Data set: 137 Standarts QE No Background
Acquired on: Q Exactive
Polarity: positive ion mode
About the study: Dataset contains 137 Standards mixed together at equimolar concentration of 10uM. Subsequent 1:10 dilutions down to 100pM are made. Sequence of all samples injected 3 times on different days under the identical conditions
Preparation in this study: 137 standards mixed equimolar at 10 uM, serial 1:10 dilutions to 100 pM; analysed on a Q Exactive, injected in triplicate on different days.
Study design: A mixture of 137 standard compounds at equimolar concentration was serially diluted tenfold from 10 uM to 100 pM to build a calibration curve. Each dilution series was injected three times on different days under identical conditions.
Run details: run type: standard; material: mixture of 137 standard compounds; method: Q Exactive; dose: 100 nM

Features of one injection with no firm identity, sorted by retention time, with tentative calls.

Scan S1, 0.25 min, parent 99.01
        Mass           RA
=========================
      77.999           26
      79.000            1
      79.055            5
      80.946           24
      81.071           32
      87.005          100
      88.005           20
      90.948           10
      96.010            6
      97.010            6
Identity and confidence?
No confident match or formula.

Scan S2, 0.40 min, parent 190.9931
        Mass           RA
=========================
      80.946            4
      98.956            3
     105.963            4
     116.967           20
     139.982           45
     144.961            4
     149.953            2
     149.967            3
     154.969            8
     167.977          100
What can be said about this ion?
Reads as inorganic or metal-containing ion.

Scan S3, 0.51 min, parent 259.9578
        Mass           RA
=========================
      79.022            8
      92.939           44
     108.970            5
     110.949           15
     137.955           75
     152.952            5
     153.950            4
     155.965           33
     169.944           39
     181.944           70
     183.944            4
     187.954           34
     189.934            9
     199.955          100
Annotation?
Reads as inorganic or metal-containing ion.

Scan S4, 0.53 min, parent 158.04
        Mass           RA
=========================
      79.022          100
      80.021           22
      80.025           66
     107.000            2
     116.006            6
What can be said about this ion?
No confident match or formula.

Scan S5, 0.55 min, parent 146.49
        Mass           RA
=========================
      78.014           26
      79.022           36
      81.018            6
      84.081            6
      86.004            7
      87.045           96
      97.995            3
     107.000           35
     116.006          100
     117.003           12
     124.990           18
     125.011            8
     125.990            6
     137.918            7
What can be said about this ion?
No annotation.

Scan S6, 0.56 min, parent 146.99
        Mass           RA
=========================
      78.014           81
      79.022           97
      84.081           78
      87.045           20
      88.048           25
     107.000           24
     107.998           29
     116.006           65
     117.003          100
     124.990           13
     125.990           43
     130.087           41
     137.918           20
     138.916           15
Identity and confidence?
Not annotated.

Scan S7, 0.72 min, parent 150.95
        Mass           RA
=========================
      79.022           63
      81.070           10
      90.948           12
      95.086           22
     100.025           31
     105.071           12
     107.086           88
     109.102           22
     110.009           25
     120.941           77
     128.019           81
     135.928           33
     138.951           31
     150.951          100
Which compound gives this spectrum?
No annotation.

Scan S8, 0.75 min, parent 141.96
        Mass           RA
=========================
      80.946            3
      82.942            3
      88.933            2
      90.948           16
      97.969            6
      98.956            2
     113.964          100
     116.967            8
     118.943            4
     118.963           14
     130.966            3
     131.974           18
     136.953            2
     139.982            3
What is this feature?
Reads as inorganic or metal-containing ion.

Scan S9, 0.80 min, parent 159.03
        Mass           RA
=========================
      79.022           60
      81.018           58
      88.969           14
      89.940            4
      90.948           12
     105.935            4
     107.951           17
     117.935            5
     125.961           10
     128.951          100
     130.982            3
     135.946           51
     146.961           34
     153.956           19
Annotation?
Reads as inorganic or metal-containing ion.

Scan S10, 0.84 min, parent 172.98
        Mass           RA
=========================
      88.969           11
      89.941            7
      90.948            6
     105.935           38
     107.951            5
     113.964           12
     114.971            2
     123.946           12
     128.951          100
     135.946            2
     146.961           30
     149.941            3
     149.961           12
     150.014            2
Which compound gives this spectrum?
Reads as inorganic or metal-containing ion.

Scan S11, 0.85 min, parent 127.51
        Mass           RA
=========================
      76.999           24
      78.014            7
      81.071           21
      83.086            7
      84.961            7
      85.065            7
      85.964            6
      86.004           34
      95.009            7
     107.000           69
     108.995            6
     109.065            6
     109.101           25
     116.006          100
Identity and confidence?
Unassigned.

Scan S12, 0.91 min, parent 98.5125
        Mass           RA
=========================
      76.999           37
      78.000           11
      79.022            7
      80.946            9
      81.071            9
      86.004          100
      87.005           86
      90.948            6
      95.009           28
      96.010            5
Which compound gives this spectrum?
Unassigned.

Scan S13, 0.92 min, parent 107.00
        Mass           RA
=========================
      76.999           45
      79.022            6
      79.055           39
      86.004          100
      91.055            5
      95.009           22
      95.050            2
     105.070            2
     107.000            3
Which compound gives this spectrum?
No confident match or formula.

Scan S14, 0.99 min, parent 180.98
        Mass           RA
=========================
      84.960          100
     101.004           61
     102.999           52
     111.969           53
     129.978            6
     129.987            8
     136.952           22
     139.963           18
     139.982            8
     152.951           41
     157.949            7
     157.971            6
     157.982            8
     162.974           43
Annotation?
Reads as inorganic or metal-containing ion.

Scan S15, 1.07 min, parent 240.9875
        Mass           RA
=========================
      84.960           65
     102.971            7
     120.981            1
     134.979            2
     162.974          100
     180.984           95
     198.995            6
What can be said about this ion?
Reads as inorganic or metal-containing ion.
